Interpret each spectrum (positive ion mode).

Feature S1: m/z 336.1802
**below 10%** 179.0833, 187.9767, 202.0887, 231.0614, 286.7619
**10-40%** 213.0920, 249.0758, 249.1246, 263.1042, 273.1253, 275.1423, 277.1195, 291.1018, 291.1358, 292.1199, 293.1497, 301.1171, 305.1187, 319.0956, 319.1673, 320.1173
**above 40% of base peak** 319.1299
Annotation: Tentative composition C18H26NO5+. This spectrum alone may not be enough to confirm it. Some main peaks are unassigned, so the spectrum may be mixed. Elutes at 2.0 min.

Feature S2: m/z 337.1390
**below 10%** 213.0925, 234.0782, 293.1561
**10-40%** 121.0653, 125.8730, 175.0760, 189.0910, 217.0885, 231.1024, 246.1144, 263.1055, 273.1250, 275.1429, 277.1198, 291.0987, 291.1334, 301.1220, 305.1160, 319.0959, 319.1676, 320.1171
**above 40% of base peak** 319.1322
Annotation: Neutral losses: CH2O2 to 291.1334. Elutes at 2.0 min.

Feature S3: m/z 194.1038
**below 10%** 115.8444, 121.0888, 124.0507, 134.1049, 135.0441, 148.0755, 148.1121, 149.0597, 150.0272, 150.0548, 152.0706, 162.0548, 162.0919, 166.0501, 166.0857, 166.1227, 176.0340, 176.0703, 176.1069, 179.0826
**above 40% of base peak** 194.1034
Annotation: Tentative composition C8H12N5O+. Elutes at 1.6 min.

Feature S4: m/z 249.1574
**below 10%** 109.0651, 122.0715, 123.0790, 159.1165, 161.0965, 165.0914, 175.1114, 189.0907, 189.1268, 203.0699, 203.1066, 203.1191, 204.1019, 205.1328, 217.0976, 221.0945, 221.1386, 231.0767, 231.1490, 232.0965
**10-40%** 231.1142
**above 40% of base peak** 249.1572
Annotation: Composition C12H22N2NaO2+; not identified further. This ion alone may not settle the call. Elutes at 1.8 min.

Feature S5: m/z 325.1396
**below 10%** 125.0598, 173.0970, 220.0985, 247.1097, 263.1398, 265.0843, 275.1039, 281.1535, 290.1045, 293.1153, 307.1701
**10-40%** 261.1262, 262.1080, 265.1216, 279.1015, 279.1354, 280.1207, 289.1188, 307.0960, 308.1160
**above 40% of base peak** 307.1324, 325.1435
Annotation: Neutral losses: 2 H2O to 289.1188. Low-mass fragments fit 125.0598 C7H9O2+. Elutes at 1.6 min.

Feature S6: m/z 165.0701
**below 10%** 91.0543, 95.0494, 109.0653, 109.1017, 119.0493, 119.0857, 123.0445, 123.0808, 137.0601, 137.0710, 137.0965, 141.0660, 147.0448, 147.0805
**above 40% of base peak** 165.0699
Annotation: Not annotated. Elutes at 1.7 min.

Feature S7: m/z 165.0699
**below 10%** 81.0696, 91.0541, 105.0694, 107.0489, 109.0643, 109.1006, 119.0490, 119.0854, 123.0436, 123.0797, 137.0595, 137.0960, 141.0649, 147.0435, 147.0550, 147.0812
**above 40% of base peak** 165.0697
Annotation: Unassigned. Elutes at 2.0 min.

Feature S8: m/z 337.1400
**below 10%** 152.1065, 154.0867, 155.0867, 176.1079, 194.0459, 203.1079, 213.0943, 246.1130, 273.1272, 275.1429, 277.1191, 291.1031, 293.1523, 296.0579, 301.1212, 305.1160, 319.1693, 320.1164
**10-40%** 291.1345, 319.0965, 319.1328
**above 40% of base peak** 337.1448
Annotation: Neutral losses: CH2O2 to 291.1345, C2H4O2 to 277.1191. Low-mass fragments fit 154.0867 C8H12NO2+, 152.1065 C9H14NO+. Elutes at 1.9 min.

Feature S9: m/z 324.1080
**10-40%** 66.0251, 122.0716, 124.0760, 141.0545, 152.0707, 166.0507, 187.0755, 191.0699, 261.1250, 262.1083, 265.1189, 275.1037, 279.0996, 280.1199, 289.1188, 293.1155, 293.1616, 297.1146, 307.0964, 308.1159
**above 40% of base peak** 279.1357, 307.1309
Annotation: Low-mass fragments fit 152.0707 C8H10NO2+, 141.0545 C7H9O3+, 124.0760 C7H10NO+, 122.0716 C6H8N3+. Elutes at 2.1 min.

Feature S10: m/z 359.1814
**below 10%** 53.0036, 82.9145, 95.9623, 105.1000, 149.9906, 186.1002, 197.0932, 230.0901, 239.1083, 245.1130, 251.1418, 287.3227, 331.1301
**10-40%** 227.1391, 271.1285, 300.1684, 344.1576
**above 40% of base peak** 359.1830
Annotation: Neutral losses: C5H8O4 to 227.1391. Main product ions: 271.1285 C12H19N2O5+, 245.1130 C10H17N2O5+, 227.1391 C11H19N2O3+. C16H27N2O7+; most likely C16H26N2O7 as [M+H]+. No structure assigned. Elutes at 1.7 min.

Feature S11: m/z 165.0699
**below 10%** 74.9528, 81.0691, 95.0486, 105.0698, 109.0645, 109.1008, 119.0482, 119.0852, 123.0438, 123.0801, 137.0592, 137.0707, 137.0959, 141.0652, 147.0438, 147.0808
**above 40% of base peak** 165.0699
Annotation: Unknown. Elutes at 1.6 min.

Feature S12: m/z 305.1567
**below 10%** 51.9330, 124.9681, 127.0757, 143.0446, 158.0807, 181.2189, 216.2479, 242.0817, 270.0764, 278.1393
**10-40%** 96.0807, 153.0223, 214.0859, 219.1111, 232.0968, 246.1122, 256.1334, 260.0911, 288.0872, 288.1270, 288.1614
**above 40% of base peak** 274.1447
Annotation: Composition C12H26NaO7+; not identified further. This ion alone may not settle the call. Some main peaks are unassigned, so the spectrum may be mixed. Elutes at 1.9 min.

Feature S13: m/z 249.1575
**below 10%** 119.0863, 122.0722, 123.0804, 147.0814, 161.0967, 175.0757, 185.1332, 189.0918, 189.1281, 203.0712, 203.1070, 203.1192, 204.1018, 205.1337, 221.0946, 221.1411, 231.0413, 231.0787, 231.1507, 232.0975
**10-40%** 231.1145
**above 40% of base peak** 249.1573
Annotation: Composition C12H22N2NaO2+; not identified further. This ion alone may not settle the call. Elutes at 1.9 min.

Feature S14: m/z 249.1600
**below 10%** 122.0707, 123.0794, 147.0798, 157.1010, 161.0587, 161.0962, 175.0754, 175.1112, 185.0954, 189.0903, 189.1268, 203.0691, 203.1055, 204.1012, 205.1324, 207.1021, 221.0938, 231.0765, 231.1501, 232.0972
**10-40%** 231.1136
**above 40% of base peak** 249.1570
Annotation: Neutral losses: H2O to 231.1501, C2H7N to 204.1012. Low-mass fragments fit 157.1010 C12H13+. Elutes at 1.7 min.

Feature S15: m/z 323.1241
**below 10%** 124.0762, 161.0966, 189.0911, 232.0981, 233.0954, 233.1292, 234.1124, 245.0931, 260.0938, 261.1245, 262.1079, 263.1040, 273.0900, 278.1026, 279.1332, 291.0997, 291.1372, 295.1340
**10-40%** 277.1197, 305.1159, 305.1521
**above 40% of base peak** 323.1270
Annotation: Neutral losses: CO2 to 279.1332, CH3NO to 278.1026, CH2O2 to 277.1197, C2H4O2 to 263.1040. Low-mass fragments fit 124.0762 C7H10NO+. Elutes at 2.0 min.

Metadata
Source given for the study: environmental samples
Acquired on: Q Exactive
Preparation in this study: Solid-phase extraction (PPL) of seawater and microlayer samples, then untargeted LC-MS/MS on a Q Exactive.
Extract: solid-phase extraction (PPL)
Material: total organic matter
Setting: seaspray mesocosm
Dataset: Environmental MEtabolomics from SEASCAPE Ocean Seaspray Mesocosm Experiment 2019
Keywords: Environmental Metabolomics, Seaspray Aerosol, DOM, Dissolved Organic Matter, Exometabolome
